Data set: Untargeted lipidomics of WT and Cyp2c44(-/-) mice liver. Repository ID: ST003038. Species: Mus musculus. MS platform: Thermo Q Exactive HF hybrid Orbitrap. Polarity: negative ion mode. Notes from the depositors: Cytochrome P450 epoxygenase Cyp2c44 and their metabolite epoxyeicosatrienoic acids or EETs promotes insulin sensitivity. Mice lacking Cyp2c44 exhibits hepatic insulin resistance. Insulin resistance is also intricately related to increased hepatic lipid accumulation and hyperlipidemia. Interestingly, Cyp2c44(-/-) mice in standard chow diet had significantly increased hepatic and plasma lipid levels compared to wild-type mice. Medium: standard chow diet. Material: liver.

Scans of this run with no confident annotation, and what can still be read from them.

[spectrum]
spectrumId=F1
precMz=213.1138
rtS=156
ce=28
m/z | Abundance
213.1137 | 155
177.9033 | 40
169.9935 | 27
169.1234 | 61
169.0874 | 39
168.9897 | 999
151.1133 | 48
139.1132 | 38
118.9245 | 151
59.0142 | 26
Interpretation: Tentative composition C11H17O4-. Another ion of the same compound would help confirm this. Much of the strong signal is not assigned to this ion. The spectrum may be mixed.

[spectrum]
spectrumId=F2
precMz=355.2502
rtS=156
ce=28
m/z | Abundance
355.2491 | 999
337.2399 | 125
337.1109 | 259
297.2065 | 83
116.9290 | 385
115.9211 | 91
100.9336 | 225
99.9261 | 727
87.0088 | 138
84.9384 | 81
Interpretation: By mass alone: 87.0088 C3H3O3-. No formula scored well. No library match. The spectrum may be mixed.

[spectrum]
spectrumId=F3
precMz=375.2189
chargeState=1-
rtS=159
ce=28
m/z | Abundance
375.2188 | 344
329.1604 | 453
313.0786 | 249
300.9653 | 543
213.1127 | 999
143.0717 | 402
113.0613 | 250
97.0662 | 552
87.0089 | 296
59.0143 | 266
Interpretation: Tentative composition C22H31O5-. A better scan would help confirm this. (p = 0.87) The spectrum may be mixed.
Assigned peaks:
- 59.0143 C2H3O2-
- 87.0089 C3H3O3-
- 97.0662 C6H9O-
- 113.0613 C6H9O2-
- 143.0717 C7H11O3-
- 213.1127 C11H17O4-
- 375.2188 C22H31O5- precursor

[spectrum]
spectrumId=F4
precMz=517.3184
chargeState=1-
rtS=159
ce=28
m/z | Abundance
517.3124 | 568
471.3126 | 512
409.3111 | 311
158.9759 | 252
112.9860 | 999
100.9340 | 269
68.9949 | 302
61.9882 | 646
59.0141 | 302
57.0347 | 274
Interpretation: Mass differences fit CH2O2 to 471.3126. By mass alone: 59.0141 C2H3O2-, 57.0347 C3H5O-. No formula scored well. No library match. The spectrum may be mixed.

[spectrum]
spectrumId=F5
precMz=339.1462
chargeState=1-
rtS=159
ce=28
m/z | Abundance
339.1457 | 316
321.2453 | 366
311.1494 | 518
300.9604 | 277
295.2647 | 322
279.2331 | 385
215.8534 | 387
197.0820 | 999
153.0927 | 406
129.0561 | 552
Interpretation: Tentative formulas, best first: C17H23O7- (56% of fragment height). If right, neutral C17H24O7, [M-H]-. Under C17H23O7-: fragment formulas: 311.1494 C16H23O6-, 197.0820 C10H13O4-, 153.0927 C9H13O2-, 129.0561 C6H9O3-. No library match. The spectrum may be mixed.

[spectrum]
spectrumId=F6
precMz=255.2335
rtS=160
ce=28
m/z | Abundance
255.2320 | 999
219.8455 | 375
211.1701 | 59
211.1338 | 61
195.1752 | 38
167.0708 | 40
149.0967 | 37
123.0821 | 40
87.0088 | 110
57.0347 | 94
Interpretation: C16H31O2-; most likely C16H32O2 as [M-H]-. No structure assigned. The spectrum may be mixed.

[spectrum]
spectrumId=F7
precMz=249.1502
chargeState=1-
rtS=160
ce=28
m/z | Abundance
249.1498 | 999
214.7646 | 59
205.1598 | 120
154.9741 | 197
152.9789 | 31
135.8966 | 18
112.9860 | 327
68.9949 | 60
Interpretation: C15H21O3-; most likely C15H22O3 as [M-H]-. No structure assigned.

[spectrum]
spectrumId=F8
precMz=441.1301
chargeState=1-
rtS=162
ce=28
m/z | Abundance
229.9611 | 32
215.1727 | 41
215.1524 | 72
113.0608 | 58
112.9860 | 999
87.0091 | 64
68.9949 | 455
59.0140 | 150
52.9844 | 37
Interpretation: By mass alone: 113.0608 C6H9O2-, 87.0091 C3H3O3-, 59.0140 C2H3O2-. No formula scored well. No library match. The spectrum may be mixed.

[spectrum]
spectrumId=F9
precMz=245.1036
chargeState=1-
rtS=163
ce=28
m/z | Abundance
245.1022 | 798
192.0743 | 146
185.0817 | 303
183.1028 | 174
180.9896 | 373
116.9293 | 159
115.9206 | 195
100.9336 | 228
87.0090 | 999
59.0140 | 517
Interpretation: Mass differences fit C2H4O2 to 185.0817. By mass alone: 87.0090 C3H3O3-, 59.0140 C2H3O2-. No formula scored well. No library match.

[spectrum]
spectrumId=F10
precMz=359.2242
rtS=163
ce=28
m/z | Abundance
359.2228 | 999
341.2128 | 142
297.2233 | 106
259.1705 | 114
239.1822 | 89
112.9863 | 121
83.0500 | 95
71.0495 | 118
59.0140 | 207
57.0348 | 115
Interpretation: Probably FA 22:6;O2, C22H32O4, as [M-H]-. (p = 0.71).
Assigned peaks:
- 57.0348 C3H5O-
- 59.0140 C2H3O2-
- 71.0495 C4H7O-
- 83.0500 C5H7O-
- 259.1705 C17H23O2-
- 297.2233 C21H29O- (CH2O3 lost)
- 341.2128 C22H29O3- (H2O lost)
- 359.2228 C22H31O4- precursor

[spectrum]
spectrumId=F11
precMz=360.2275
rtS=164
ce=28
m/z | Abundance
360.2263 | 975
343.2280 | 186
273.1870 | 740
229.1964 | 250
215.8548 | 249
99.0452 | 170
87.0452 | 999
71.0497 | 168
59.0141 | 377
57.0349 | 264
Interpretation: Tentative composition C22H31O4-. What was isolated is the M+1 isotope of that ion. (p = 0.64)

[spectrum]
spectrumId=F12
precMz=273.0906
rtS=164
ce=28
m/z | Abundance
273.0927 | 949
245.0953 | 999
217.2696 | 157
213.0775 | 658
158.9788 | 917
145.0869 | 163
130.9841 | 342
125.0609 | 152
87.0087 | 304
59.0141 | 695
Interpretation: Mass differences fit CO to 245.0953. By mass alone: 125.0609 C7H9O2-, 87.0087 C3H3O3-, 59.0141 C2H3O2-. No formula scored well. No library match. The spectrum may be mixed.

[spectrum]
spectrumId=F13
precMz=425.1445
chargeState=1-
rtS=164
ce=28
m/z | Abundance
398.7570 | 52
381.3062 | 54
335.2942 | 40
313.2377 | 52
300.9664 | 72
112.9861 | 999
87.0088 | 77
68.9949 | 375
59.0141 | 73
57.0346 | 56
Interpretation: By mass alone: 87.0088 C3H3O3-, 59.0141 C2H3O2-, 57.0346 C3H5O-. No formula scored well. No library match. The spectrum may be mixed.

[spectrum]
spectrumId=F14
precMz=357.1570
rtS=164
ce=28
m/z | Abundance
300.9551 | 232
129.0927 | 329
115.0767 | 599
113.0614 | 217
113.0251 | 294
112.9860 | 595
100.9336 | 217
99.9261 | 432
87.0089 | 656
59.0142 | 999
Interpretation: By mass alone: 129.0927 C7H13O2-, 115.0767 C6H11O2-, 113.0614 C6H9O2-, 113.0251 C5H5O3-, 87.0089 C3H3O3-, 59.0142 C2H3O2-. Commonly read as 113.0251 (hexuronic acid or hexose fragment), though other structures fit. Tentative formulas, best first: C18H21N4O4- (49% of fragment height); C17H25O8- (49% of fragment height). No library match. The spectrum may be mixed.

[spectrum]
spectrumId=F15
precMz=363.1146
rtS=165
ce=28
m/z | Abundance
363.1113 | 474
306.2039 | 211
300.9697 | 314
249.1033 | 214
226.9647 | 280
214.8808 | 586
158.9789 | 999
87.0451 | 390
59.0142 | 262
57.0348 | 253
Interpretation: By mass alone: 87.0451 C4H7O2-, 59.0142 C2H3O2-, 57.0348 C3H5O-. No formula scored well. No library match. The spectrum may be mixed.
